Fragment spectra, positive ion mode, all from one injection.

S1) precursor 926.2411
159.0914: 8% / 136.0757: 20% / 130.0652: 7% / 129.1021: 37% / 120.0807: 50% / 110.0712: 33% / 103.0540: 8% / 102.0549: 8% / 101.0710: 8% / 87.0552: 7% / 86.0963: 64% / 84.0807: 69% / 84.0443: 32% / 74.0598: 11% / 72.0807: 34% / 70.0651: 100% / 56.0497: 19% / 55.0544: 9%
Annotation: Small ions: 159.0914 C10H11N2+, 136.0757 C8H10NO+, 130.0652 C9H8N+, 110.0712 C5H8N3+, 103.0540 C8H7+, 102.0549 C4H8NO2+, 101.0710 C4H9N2O+, 87.0552 C3H7N2O+, 86.0963 C5H12N+, 84.0807 C5H10N+, 84.0443 C4H6NO+, 74.0598 C3H8NO+, 72.0807 C4H10N+, 70.0651 C4H8N+, 56.0497 C3H6N+, 55.0544 C4H7+. Formula: undetermined. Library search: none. RT = 5.2 min

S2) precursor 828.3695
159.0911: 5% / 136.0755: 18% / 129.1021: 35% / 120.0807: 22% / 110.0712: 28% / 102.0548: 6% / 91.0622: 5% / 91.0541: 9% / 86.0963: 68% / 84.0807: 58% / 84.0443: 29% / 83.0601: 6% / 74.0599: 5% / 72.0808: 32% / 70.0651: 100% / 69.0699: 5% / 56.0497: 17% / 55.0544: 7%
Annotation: Small ions: 136.0755 C8H10NO+, 110.0712 C5H8N3+, 102.0548 C4H8NO2+, 91.0541 C7H7+, 86.0963 C5H12N+, 84.0807 C5H10N+, 84.0443 C4H6NO+, 83.0601 C4H7N2+, 72.0808 C4H10N+, 70.0651 C4H8N+, 56.0497 C3H6N+, 55.0544 C4H7+. Formula: undetermined. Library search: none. RT = 5.2 min

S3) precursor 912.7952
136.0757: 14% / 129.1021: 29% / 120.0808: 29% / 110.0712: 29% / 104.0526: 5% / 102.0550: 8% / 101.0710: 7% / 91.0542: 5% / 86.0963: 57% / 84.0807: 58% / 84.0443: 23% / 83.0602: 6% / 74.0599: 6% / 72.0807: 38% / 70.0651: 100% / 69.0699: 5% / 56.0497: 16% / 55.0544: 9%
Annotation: Small ions: 136.0757 C8H10NO+, 110.0712 C5H8N3+, 102.0550 C4H8NO2+, 101.0710 C4H9N2O+, 91.0542 C7H7+, 86.0963 C5H12N+, 84.0807 C5H10N+, 84.0443 C4H6NO+, 83.0602 C4H7N2+, 74.0599 C3H8NO+, 72.0807 C4H10N+, 70.0651 C4H8N+, 69.0699 C5H9+, 56.0497 C3H6N+, 55.0544 C4H7+. Formula: undetermined. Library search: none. RT = 5.2 min

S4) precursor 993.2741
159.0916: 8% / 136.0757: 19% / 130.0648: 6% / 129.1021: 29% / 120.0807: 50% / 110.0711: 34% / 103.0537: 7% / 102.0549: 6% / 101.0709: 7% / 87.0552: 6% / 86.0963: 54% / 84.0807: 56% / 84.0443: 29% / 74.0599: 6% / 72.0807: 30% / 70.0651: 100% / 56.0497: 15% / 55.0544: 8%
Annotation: Small ions: 159.0916 C10H11N2+, 136.0757 C8H10NO+, 130.0648 C9H8N+, 110.0711 C5H8N3+, 103.0537 C8H7+, 102.0549 C4H8NO2+, 101.0709 C4H9N2O+, 87.0552 C3H7N2O+, 86.0963 C5H12N+, 84.0807 C5H10N+, 84.0443 C4H6NO+, 74.0599 C3H8NO+, 72.0807 C4H10N+, 70.0651 C4H8N+, 56.0497 C3H6N+, 55.0544 C4H7+. Formula: undetermined. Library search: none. RT = 5.2 min

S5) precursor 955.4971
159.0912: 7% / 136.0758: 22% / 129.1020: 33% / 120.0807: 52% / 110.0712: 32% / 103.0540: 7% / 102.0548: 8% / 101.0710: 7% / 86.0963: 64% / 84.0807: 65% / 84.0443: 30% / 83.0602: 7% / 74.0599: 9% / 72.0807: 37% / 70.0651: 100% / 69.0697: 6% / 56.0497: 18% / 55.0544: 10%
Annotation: Small ions: 159.0912 C10H11N2+, 136.0758 C8H10NO+, 110.0712 C5H8N3+, 103.0540 C8H7+, 102.0548 C4H8NO2+, 101.0710 C4H9N2O+, 86.0963 C5H12N+, 84.0807 C5H10N+, 84.0443 C4H6NO+, 83.0602 C4H7N2+, 74.0599 C3H8NO+, 72.0807 C4H10N+, 70.0651 C4H8N+, 69.0697 C5H9+, 56.0497 C3H6N+, 55.0544 C4H7+. Formula: undetermined. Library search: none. RT = 5.2 min

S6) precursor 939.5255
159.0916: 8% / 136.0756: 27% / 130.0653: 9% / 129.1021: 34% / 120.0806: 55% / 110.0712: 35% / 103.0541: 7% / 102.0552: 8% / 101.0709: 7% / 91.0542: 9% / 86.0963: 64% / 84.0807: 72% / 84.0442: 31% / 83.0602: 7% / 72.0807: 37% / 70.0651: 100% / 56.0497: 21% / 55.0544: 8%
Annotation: Small ions: 159.0916 C10H11N2+, 136.0756 C8H10NO+, 130.0653 C9H8N+, 110.0712 C5H8N3+, 103.0541 C8H7+, 102.0552 C4H8NO2+, 101.0709 C4H9N2O+, 91.0542 C7H7+, 86.0963 C5H12N+, 84.0807 C5H10N+, 84.0442 C4H6NO+, 83.0602 C4H7N2+, 72.0807 C4H10N+, 70.0651 C4H8N+, 56.0497 C3H6N+, 55.0544 C4H7+. Formula: undetermined. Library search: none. RT = 5.2 min

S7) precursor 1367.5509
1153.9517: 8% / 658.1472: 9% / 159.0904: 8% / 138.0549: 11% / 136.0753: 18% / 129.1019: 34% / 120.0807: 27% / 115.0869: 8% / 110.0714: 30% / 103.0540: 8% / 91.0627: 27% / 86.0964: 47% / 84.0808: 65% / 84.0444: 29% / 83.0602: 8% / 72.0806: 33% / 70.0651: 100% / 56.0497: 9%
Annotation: Small ions: 138.0549 C7H8NO2+, 115.0869 C5H11N2O+, 110.0714 C5H8N3+, 103.0540 C8H7+, 86.0964 C5H12N+, 84.0808 C5H10N+, 84.0444 C4H6NO+, 83.0602 C4H7N2+, 72.0806 C4H10N+, 70.0651 C4H8N+, 56.0497 C3H6N+. Formula: undetermined. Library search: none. RT = 5.2 min

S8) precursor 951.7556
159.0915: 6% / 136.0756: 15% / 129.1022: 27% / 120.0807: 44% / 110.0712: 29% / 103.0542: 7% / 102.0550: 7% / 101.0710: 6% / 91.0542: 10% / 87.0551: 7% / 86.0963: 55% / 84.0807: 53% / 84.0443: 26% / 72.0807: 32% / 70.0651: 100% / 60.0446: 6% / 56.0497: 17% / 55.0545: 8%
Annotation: Small ions: 159.0915 C10H11N2+, 136.0756 C8H10NO+, 110.0712 C5H8N3+, 103.0542 C8H7+, 102.0550 C4H8NO2+, 101.0710 C4H9N2O+, 91.0542 C7H7+, 87.0551 C3H7N2O+, 86.0963 C5H12N+, 84.0807 C5H10N+, 84.0443 C4H6NO+, 72.0807 C4H10N+, 70.0651 C4H8N+, 60.0446 C2H6NO+, 56.0497 C3H6N+, 55.0545 C4H7+. Formula: undetermined. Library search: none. RT = 5.2 min

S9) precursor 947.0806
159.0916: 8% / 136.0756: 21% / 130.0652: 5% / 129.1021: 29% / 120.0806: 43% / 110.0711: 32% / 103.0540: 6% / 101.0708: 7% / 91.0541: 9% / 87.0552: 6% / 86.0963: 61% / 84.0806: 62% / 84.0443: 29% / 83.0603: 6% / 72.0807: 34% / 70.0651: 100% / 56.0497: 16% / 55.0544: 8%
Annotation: Small ions: 159.0916 C10H11N2+, 136.0756 C8H10NO+, 130.0652 C9H8N+, 110.0711 C5H8N3+, 103.0540 C8H7+, 101.0708 C4H9N2O+, 91.0541 C7H7+, 87.0552 C3H7N2O+, 86.0963 C5H12N+, 84.0806 C5H10N+, 84.0443 C4H6NO+, 83.0603 C4H7N2+, 72.0807 C4H10N+, 70.0651 C4H8N+, 56.0497 C3H6N+, 55.0544 C4H7+. Formula: undetermined. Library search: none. RT = 5.2 min

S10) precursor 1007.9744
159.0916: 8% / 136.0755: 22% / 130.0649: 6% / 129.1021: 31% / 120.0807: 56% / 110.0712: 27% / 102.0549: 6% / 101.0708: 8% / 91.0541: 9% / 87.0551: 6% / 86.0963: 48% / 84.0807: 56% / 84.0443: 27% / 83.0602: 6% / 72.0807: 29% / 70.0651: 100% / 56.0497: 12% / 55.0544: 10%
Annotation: Small ions: 159.0916 C10H11N2+, 136.0755 C8H10NO+, 130.0649 C9H8N+, 110.0712 C5H8N3+, 102.0549 C4H8NO2+, 101.0708 C4H9N2O+, 91.0541 C7H7+, 87.0551 C3H7N2O+, 86.0963 C5H12N+, 84.0807 C5H10N+, 84.0443 C4H6NO+, 83.0602 C4H7N2+, 72.0807 C4H10N+, 70.0651 C4H8N+, 56.0497 C3H6N+, 55.0544 C4H7+. Formula: undetermined. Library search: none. RT = 5.2 min

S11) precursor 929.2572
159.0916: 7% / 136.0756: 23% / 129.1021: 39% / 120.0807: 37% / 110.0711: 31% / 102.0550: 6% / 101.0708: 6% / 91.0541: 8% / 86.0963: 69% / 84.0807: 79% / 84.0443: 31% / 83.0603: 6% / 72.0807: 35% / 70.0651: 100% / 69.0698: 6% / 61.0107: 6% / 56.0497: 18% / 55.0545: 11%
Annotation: Small ions: 159.0916 C10H11N2+, 136.0756 C8H10NO+, 110.0711 C5H8N3+, 102.0550 C4H8NO2+, 101.0708 C4H9N2O+, 91.0541 C7H7+, 86.0963 C5H12N+, 84.0807 C5H10N+, 84.0443 C4H6NO+, 83.0603 C4H7N2+, 72.0807 C4H10N+, 70.0651 C4H8N+, 69.0698 C5H9+, 56.0497 C3H6N+, 55.0545 C4H7+. Formula: undetermined. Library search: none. RT = 5.2 min

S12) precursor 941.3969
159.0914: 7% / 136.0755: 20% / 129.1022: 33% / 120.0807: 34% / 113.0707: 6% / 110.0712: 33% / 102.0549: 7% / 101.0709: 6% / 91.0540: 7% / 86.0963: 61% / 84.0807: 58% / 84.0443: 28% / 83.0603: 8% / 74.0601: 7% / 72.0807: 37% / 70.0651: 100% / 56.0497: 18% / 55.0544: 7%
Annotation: Small ions: 159.0914 C10H11N2+, 136.0755 C8H10NO+, 113.0707 C5H9N2O+, 110.0712 C5H8N3+, 102.0549 C4H8NO2+, 101.0709 C4H9N2O+, 91.0540 C7H7+, 86.0963 C5H12N+, 84.0807 C5H10N+, 84.0443 C4H6NO+, 83.0603 C4H7N2+, 74.0601 C3H8NO+, 72.0807 C4H10N+, 70.0651 C4H8N+, 56.0497 C3H6N+, 55.0544 C4H7+. Formula: undetermined. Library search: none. RT = 5.2 min

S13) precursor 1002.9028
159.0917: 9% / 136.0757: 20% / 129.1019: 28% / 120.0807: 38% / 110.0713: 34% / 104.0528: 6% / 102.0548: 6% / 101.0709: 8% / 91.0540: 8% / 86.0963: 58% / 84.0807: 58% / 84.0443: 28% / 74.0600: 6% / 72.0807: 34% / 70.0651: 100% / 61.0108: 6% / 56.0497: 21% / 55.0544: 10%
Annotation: Small ions: 159.0917 C10H11N2+, 136.0757 C8H10NO+, 110.0713 C5H8N3+, 102.0548 C4H8NO2+, 101.0709 C4H9N2O+, 91.0540 C7H7+, 86.0963 C5H12N+, 84.0807 C5H10N+, 84.0443 C4H6NO+, 74.0600 C3H8NO+, 72.0807 C4H10N+, 70.0651 C4H8N+, 56.0497 C3H6N+, 55.0544 C4H7+. Formula: undetermined. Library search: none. RT = 5.2 min

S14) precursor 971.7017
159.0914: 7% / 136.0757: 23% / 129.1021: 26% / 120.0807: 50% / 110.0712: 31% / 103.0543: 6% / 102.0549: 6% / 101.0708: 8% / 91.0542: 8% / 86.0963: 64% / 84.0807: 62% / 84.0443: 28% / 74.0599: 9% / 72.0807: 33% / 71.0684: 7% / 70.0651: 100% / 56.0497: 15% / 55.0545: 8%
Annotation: Small ions: 159.0914 C10H11N2+, 136.0757 C8H10NO+, 110.0712 C5H8N3+, 103.0543 C8H7+, 102.0549 C4H8NO2+, 101.0708 C4H9N2O+, 91.0542 C7H7+, 86.0963 C5H12N+, 84.0807 C5H10N+, 84.0443 C4H6NO+, 74.0599 C3H8NO+, 72.0807 C4H10N+, 70.0651 C4H8N+, 56.0497 C3H6N+, 55.0545 C4H7+. Formula: undetermined. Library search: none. RT = 5.2 min

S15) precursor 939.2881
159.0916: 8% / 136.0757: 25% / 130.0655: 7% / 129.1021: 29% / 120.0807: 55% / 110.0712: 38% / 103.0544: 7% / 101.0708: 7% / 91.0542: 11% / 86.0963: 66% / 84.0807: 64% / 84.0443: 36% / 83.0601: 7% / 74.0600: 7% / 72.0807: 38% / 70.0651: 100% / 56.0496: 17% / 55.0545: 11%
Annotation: Small ions: 159.0916 C10H11N2+, 136.0757 C8H10NO+, 130.0655 C9H8N+, 110.0712 C5H8N3+, 103.0544 C8H7+, 101.0708 C4H9N2O+, 91.0542 C7H7+, 86.0963 C5H12N+, 84.0807 C5H10N+, 84.0443 C4H6NO+, 83.0601 C4H7N2+, 74.0600 C3H8NO+, 72.0807 C4H10N+, 70.0651 C4H8N+, 56.0496 C3H6N+, 55.0545 C4H7+. Formula: undetermined. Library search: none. RT = 5.2 min

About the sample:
Species: Mus musculus
Acquired on: Q Exactive
Preparation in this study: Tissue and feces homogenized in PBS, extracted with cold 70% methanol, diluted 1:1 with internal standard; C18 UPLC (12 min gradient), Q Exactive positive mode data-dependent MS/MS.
Extract: 70% methanol
Material: liver
Data set: BAAT knockout mouse metabolome
Accession: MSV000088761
